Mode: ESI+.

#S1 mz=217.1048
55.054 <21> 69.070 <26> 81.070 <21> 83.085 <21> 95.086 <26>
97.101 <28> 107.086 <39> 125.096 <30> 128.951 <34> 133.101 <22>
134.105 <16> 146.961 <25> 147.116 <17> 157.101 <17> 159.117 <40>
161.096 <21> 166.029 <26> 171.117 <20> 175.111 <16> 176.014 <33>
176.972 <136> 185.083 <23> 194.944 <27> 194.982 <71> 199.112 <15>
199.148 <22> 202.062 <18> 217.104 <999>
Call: Ion formula probably C8H18NaO5+. The call may need more than this one scan. Observed at 252 s.

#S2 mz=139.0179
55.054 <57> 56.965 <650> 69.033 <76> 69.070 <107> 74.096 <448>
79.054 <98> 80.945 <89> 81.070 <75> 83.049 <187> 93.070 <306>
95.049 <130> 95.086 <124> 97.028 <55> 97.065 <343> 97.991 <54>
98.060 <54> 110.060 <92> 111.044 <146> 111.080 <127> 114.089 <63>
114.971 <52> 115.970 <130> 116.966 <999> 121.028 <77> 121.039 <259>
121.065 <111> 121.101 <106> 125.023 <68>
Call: By mass alone: 55.054 C4H7+. Observed at 216 s.

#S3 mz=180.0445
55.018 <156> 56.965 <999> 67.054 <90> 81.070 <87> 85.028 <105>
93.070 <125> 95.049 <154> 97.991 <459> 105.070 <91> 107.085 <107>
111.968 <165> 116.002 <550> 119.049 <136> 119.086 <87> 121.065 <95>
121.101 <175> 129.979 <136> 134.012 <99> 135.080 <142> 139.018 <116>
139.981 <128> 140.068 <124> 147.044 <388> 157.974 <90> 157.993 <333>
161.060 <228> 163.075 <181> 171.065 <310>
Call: By mass alone: 105.070 C8H9+, 85.028 C4H5O2+, 55.018 C3H3O+. Observed at 224 s.

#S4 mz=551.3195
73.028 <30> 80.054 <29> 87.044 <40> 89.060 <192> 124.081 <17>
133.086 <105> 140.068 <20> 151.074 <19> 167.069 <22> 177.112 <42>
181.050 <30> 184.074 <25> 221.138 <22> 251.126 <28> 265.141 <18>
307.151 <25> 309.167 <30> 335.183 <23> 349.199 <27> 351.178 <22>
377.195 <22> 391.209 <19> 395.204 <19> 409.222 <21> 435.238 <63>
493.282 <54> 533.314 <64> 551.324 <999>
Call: By mass alone: 133.086 C6H13O3+, 89.060 C4H9O2+, 87.044 C4H7O2+, 73.028 C3H5O2+. Commonly read as 133.086 (polyethylene glycol unit), 89.060 (polyethylene glycol unit), though other structures fit. Observed at 255 s.

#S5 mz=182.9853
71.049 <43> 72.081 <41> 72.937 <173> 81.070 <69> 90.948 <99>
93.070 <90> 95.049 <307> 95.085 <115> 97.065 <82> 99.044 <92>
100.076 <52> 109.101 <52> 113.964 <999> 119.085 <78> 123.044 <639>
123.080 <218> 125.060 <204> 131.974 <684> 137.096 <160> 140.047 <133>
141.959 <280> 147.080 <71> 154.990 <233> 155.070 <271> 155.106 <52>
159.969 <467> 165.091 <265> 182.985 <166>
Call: Reads as iron adduct ion (FeC5H7N2O2+). Observed at 246 s.

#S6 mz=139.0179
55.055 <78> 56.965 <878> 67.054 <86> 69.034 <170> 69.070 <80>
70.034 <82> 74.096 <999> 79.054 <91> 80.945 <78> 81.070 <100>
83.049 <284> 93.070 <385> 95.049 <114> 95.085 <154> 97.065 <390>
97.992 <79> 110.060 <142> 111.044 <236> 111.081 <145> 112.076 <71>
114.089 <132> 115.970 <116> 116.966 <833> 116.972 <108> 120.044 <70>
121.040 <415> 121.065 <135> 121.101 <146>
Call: By mass alone: 55.055 C4H7+. Observed at 248 s.

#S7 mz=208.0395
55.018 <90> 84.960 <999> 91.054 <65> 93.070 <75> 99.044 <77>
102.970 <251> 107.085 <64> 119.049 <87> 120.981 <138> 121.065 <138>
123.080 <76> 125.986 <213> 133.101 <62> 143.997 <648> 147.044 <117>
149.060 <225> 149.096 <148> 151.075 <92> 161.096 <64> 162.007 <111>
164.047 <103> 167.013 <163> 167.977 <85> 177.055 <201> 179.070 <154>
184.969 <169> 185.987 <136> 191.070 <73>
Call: By mass alone: 55.018 C3H3O+. Observed at 229 s.

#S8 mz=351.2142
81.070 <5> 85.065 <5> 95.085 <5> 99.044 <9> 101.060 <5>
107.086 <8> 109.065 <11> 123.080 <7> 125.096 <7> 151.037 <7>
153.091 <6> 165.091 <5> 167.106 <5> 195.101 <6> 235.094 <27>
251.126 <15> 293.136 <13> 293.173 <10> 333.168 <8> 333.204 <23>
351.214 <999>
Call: Ion formula probably C18H32NaO5+. Observed at 233 s.
Peak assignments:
  351.214 C18H32NaO5+ precursor
  333.204 C18H30NaO4+ (loss of H2O)
  293.173 C15H26NaO4+ (loss of C3H6O)
  293.136 C14H22NaO5+ (loss of C4H10)
  251.126 C12H20NaO4+
  235.094 C11H16NaO4+
  195.101 C11H15O3+
  167.106 C10H15O2+
  165.091 C10H13O2+
  153.091 C9H13O2+
  151.037 C6H8NaO3+
  125.096 C8H13O+
  123.080 C8H11O+
  109.065 C7H9O+
  107.086 C8H11+
  101.060 C5H9O2+
  99.044 C5H7O2+
  95.085 C7H11+
  85.065 C5H9O+
  81.070 C6H9+

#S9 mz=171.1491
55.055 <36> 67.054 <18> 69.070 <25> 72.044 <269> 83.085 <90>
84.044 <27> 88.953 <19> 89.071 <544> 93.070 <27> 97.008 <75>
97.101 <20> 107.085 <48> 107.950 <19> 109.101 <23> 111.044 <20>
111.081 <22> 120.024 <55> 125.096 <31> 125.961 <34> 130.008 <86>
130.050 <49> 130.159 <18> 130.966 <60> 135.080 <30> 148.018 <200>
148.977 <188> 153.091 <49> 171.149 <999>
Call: [M+H]+ of C9H18N2O; a weak lead is 3-Cyclohexyl-1,1-dimethylurea, CN(C)C(=O)NC1CCCCC1 or something close to it. Observed at 250 s.
Candidates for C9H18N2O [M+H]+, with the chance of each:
  3-Cyclohexyl-1,1-dimethylurea, CN(C)C(=O)NC1CCCCC1 (0.48)
  something else (0.52)
Peak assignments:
  171.149 C9H19N2O+ precursor
  125.096 C8H13O+ (loss of CH6N2)
  111.081 C7H11O+ (loss of C2H8N2)
  109.101 C8H13+ (loss of CH6N2O)
  107.085 C8H11+ (loss of CH8N2O)
  93.070 C7H9+ (loss of C2H10N2O)
  89.071 C3H9N2O+ (loss of C6H10)
  84.044 C4H6NO+ (loss of C5H13N)
  83.085 C6H11+ (loss of C3H8N2O)
  72.044 C3H6NO+ (loss of C6H13N)
  69.070 C5H9+
  55.055 C4H7+

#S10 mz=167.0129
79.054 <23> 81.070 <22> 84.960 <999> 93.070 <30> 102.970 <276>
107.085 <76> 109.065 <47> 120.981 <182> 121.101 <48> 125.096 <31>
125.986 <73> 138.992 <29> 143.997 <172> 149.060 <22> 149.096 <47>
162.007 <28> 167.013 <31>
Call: Reads as inorganic or metal-containing ion. Observed at 239 s.

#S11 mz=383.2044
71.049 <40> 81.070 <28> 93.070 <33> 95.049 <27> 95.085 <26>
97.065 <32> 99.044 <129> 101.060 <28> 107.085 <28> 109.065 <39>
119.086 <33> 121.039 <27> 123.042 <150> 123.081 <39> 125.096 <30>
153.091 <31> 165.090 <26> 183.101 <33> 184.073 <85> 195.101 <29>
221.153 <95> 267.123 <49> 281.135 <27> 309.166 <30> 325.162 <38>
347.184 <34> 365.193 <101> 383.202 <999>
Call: Mass differences fit H2O to 365.193, 2 H2O to 347.184. By mass alone: 153.091 C9H13O2+, 125.096 C8H13O+, 123.081 C8H11O+, 119.086 C9H11+, 109.065 C7H9O+, 107.085 C8H11+, 101.060 C5H9O2+, 99.044 C5H7O2+, 97.065 C6H9O+, 95.085 C7H11+, 95.049 C6H7O+, 93.070 C7H9+, 81.070 C6H9+, 71.049 C4H7O+. Tentative formulas, best first: C18H32NaO7+ 0.46. Observed at 227 s.

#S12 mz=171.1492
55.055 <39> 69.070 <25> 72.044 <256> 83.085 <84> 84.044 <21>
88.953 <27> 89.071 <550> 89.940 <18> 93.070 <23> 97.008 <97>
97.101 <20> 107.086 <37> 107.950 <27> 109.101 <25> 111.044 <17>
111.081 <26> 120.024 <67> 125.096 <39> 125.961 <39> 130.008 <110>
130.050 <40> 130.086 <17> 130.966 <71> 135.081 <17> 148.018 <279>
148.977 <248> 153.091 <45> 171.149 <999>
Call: [M+H]+ of C9H18N2O; a weak lead is 3-Cyclohexyl-1,1-dimethylurea, CN(C)C(=O)NC1CCCCC1 or something close to it. Observed at 228 s.
Candidates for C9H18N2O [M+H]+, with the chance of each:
  3-Cyclohexyl-1,1-dimethylurea, CN(C)C(=O)NC1CCCCC1 (0.48)
  something else (0.52)
Peak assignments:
  171.149 C9H19N2O+ precursor
  125.096 C8H13O+ (loss of CH6N2)
  111.081 C7H11O+ (loss of C2H8N2)
  109.101 C8H13+ (loss of CH6N2O)
  107.086 C8H11+ (loss of CH8N2O)
  93.070 C7H9+ (loss of C2H10N2O)
  89.071 C3H9N2O+ (loss of C6H10)
  83.085 C6H11+ (loss of C3H8N2O)
  72.044 C3H6NO+ (loss of C6H13N)
  69.070 C5H9+
  55.055 C4H7+

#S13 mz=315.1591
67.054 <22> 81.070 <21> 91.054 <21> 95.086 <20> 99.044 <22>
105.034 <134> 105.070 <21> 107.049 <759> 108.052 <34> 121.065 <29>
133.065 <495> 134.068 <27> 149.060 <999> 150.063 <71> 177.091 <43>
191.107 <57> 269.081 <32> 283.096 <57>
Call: [M+H]+ of C19H22O4; probably Platyphyllonol, O=C(CCc1ccc(O)cc1)CC(O)CCc1ccc(O)cc1 or a near isomer. Observed at 247 s.
Candidates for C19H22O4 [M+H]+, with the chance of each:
  Platyphyllonol, O=C(CCc1ccc(O)cc1)CC(O)CCc1ccc(O)cc1 (0.18)
  something else (0.82)
Peak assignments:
  191.107 C12H15O2+
  177.091 C11H13O2+
  149.060 C9H9O2+
  133.065 C9H9O+
  107.049 C7H7O+
  105.034 C7H5O+

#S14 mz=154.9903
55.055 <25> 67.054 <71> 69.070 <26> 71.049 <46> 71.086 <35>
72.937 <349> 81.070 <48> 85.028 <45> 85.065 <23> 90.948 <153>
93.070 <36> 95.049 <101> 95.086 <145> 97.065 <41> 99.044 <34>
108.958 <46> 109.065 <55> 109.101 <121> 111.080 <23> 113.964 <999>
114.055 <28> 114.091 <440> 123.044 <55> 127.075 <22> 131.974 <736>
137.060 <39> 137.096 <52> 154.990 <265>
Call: Reads as iron adduct ion (FeC4H7N2O+). Observed at 254 s.

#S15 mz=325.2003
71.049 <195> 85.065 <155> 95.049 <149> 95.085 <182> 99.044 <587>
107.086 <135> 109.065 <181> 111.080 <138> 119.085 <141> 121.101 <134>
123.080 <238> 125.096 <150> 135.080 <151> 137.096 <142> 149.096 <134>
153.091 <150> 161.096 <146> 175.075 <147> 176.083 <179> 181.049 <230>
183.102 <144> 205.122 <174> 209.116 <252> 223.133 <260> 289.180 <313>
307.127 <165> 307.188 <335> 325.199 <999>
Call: Ion formula probably C18H29O5+. Observed at 232 s.
Peak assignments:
  325.199 C18H29O5+ precursor
  289.180 C18H25O3+ (loss of 2 H2O)
  223.133 C13H19O3+
  205.122 C13H17O2+
  183.102 C10H15O3+
  181.049 C9H9O4+
  176.083 C11H12O2+•
  175.075 C11H11O2+
  161.096 C11H13O+
  153.091 C9H13O2+
  149.096 C10H13O+
  137.096 C9H13O+
  135.080 C9H11O+
  125.096 C8H13O+
  123.080 C8H11O+
  121.101 C9H13+
  119.085 C9H11+
  111.080 C7H11O+
  109.065 C7H9O+
  107.086 C8H11+
  99.044 C5H7O2+
  95.085 C7H11+
  95.049 C6H7O+
  85.065 C5H9O+
  71.049 C4H7O+

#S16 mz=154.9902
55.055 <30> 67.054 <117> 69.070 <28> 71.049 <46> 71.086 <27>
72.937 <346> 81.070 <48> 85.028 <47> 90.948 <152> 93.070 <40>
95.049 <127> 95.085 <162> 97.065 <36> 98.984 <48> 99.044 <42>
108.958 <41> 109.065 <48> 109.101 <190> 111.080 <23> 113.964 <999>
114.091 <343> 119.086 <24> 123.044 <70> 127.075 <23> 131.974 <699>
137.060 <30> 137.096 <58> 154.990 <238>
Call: Reads as iron adduct ion (FeC4H7N2O+). Observed at 238 s.

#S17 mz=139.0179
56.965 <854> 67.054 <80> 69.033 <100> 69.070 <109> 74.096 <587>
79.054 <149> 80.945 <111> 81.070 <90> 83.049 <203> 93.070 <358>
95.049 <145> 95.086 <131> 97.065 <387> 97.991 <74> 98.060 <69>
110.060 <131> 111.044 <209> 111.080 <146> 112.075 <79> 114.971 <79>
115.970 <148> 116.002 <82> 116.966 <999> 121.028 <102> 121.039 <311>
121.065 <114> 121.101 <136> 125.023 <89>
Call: Unassigned. Observed at 226 s.

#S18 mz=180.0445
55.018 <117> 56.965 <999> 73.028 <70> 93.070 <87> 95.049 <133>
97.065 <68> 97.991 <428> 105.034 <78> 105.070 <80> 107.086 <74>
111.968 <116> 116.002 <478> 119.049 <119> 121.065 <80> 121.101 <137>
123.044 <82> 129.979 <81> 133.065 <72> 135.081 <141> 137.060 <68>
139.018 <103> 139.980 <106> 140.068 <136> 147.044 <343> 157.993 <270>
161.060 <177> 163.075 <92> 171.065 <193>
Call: By mass alone: 105.070 C8H9+, 73.028 C3H5O2+, 55.018 C3H3O+. Observed at 235 s.

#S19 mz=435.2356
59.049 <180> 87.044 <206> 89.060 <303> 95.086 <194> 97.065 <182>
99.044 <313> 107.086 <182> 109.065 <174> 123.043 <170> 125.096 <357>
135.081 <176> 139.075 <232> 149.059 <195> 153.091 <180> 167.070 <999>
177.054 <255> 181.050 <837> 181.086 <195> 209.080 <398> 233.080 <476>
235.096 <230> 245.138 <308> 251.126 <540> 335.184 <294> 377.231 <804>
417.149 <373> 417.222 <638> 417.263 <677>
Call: Tentative formulas, best first: C22H36NaO7+ 0.77. If right, neutral C22H36O7, [M+Na]+. Assuming C22H36NaO7+: fragments: 377.231 C22H33O5+, 335.184 C19H27O5+, 251.126 C12H20NaO4+, 245.138 C12H21O5+, 235.096 C13H15O4+, 233.080 C13H13O4+, 209.080 C11H13O4+, 181.086 C10H13O3+, 181.050 C9H9O4+, 177.054 C10H9O3+, 167.070 C9H11O3+, 153.091 C9H13O2+, 149.059 C9H9O2+, 139.075 C8H11O2+, 135.081 C9H11O+, 125.096 C8H13O+, 123.043 C7H7O2+, 109.065 C7H9O+, 107.086 C8H11+, 99.044 C5H7O2+, 97.065 C6H9O+, 95.086 C7H11+, 89.060 C4H9O2+, 87.044 C4H7O2+, 59.049 C3H7O+. Observed at 240 s.

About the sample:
Source given for the study: built environment
MS platform: Q Exactive
Preparation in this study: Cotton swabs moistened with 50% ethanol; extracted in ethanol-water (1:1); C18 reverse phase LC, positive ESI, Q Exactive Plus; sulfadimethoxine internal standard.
Sample metadata: extract: 50% ethanol; setting: research building; material: metal surface swab; method: C18 positive ESI Q Exactive Plus; surface location: building_door_handle
Project: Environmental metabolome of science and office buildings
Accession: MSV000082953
